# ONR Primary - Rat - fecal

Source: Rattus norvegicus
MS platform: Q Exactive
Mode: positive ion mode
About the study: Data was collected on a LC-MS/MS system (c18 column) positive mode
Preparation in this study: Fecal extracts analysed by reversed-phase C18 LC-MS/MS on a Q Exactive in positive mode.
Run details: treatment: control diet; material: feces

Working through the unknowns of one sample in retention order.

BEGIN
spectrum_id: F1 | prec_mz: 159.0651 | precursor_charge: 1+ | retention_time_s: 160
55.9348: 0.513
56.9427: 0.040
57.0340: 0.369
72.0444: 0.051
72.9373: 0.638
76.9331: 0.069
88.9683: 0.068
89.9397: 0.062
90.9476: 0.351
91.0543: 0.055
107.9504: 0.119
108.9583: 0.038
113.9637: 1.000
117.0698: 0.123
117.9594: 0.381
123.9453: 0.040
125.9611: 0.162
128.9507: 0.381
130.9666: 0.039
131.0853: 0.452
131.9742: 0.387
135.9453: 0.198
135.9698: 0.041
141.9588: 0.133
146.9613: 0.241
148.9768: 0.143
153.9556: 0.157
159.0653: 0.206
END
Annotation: Tentative composition C7H11O4+. A better scan would help confirm this. Some main peaks are unassigned, so the spectrum may be mixed.

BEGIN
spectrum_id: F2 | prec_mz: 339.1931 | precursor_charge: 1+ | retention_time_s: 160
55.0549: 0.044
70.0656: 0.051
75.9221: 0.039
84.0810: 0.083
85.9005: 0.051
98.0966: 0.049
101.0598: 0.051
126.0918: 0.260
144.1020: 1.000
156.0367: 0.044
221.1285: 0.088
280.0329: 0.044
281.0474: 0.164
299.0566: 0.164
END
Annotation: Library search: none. Formula: undetermined. Fragments with one fitting formula: 144.1020 C7H14NO2+, 126.0918 C7H12NO+, 101.0598 C5H9O2+, 84.0810 C5H10N+, 70.0656 C4H8N+.

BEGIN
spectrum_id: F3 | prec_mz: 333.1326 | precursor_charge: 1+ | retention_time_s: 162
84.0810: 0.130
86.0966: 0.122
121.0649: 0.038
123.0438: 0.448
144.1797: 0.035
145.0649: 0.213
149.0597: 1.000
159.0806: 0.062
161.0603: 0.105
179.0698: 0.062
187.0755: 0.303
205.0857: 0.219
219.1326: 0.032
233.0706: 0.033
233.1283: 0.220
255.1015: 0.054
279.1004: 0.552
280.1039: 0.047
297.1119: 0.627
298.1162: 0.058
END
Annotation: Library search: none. Formula: undetermined. Losses from the precursor: 2 H2O to 297.1119, 3 H2O to 279.1004, C6H10O4 to 187.0755. Fragments with one fitting formula: 123.0438 C7H7O2+, 86.0966 C5H12N+, 84.0810 C5H10N+.

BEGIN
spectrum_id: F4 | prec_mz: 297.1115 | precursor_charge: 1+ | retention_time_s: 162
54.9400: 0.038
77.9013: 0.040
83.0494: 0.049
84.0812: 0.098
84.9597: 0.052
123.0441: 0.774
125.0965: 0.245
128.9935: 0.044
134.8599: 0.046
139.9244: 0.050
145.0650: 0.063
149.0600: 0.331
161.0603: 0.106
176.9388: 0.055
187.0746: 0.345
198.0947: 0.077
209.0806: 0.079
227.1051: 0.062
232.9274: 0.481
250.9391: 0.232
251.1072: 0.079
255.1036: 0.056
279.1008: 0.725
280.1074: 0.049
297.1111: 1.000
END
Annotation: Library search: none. Formula: undetermined. Losses from the precursor: H2O to 279.1008, CH2O2 to 251.1072. Fragments with one fitting formula: 125.0965 C8H13O+, 123.0441 C7H7O2+, 84.0812 C5H10N+, 83.0494 C5H7O+.

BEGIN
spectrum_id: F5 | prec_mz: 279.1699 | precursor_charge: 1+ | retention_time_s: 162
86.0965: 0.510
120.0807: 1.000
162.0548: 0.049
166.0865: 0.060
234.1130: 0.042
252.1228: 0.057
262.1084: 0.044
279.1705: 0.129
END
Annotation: [M+H]+ of C15H22N2O3; probably H-Leu-Phe-OH, CC(C)CC(N)C(=O)NC(Cc1ccccc1)C(=O)O or a near isomer. Class: Carboxylic acids and derivatives. Confidence 0.72.
Ranked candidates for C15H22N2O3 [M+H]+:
  H-Leu-Phe-OH, CC(C)CC(N)C(=O)NC(Cc1ccccc1)C(=O)O, p=41%
  H-Ile-Phe, CCC(C)C(N)C(=O)NC(Cc1ccccc1)C(=O)O, p=6%
  other, p=53%
Assigned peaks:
  86.0965 C5H12N+
  120.0807 C8H10N+
  162.0548 C9H8NO2+
  166.0865 C9H12NO2+
  234.1130 C13H16NO3+ loss of C2H7N
  279.1705 C15H23N2O3+ (precursor)

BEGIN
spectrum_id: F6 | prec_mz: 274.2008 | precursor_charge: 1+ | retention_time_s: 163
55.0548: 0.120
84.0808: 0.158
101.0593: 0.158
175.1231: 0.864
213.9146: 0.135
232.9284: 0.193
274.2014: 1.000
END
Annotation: The ion is C14H28NO4+. A better scan would help confirm this.

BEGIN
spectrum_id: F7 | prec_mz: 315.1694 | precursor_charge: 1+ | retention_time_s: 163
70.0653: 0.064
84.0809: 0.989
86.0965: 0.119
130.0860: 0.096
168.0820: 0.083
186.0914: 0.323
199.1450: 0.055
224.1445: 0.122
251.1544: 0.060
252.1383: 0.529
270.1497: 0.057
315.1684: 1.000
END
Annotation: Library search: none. Ranked ion formulas (unconfirmed): C18H23N2O3+, score 0.88. The first would be C18H22N2O3 as [M+H]+. If C18H23N2O3+: assigned ions: 270.1497 C17H20NO2+, 252.1383 C17H18NO+, 251.1544 C17H19N2+, 199.1450 C10H19N2O2+, 186.0914 C12H12NO+, 130.0860 C6H12NO2+, 86.0965 C5H12N+, 84.0809 C5H10N+, 70.0653 C4H8N+.

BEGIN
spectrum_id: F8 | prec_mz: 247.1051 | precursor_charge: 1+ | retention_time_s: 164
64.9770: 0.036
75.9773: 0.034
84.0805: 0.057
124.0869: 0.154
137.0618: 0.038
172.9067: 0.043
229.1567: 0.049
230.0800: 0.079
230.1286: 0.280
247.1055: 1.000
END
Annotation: The ion is C11H16N2NaO3+. This ion alone may not settle the call.

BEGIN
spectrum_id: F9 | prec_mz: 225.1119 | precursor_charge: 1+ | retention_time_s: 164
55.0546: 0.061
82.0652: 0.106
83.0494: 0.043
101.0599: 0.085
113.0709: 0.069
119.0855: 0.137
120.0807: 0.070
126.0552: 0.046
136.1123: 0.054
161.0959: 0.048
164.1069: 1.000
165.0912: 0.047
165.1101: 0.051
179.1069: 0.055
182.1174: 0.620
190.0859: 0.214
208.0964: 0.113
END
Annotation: The ion is C12H17O4+. This ion alone may not settle the call. Some main peaks are unassigned, so the spectrum may be mixed.

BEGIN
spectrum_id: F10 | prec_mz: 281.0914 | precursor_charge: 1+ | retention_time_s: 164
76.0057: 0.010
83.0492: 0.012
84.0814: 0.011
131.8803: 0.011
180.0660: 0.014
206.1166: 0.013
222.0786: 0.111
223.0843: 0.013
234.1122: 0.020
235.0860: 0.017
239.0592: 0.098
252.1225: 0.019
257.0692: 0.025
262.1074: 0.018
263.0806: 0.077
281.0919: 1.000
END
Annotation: Tentative composition C16H13N2O3+. A better scan would help confirm this.

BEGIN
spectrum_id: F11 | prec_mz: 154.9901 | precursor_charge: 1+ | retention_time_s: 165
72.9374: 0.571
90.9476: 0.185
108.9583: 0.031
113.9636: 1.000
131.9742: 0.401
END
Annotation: Reads as inorganic or metal-containing ion. Confidence 0.80.

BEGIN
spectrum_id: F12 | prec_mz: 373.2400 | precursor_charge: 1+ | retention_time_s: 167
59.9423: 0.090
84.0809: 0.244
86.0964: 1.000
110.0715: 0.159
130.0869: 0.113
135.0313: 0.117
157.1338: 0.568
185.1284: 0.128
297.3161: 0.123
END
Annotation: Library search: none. Formula: undetermined. Fragments with one fitting formula: 157.1338 C8H17N2O+, 130.0869 C6H12NO2+, 86.0964 C5H12N+, 84.0809 C5H10N+. Often a marker: 86.0964 (leucine or isoleucine immonium), 84.0809 (lysine or pipecolate immonium); isomers are possible.

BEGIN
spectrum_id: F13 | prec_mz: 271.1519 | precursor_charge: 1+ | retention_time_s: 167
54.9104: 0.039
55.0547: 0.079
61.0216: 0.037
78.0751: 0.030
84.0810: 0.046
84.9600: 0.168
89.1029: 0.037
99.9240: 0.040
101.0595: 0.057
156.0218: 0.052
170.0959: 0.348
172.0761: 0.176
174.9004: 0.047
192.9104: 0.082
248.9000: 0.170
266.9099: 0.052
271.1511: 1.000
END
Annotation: Reads as inorganic or metal-containing ion. A better scan would help confirm this. Confidence 0.78.

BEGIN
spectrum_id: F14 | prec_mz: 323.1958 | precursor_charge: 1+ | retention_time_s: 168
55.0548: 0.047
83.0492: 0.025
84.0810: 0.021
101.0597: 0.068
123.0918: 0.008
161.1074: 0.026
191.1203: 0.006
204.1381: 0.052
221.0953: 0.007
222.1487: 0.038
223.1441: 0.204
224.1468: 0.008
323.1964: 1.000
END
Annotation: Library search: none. Ranked ion formulas (unconfirmed): C17H27N2O4+, score 0.87. If C17H27N2O4+: assigned ions: 223.1441 C12H19N2O2+, 222.1487 C13H20NO2+, 204.1381 C13H18NO+, 161.1074 C10H13N2+, 101.0597 C5H9O2+, 84.0810 C5H10N+, 83.0492 C5H7O+, 55.0548 C4H7+.

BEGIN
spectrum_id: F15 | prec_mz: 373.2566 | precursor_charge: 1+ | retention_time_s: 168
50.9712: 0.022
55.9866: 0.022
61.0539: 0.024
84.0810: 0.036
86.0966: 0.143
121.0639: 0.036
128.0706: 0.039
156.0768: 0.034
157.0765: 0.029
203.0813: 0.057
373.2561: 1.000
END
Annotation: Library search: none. Formula: undetermined. Fragments with one fitting formula: 157.0765 C10H9N2+, 156.0768 C6H10N3O2+, 128.0706 C6H10NO2+, 86.0966 C5H12N+, 84.0810 C5H10N+. Often a marker: 86.0966 (leucine or isoleucine immonium), 84.0810 (lysine or pipecolate immonium); isomers are possible.
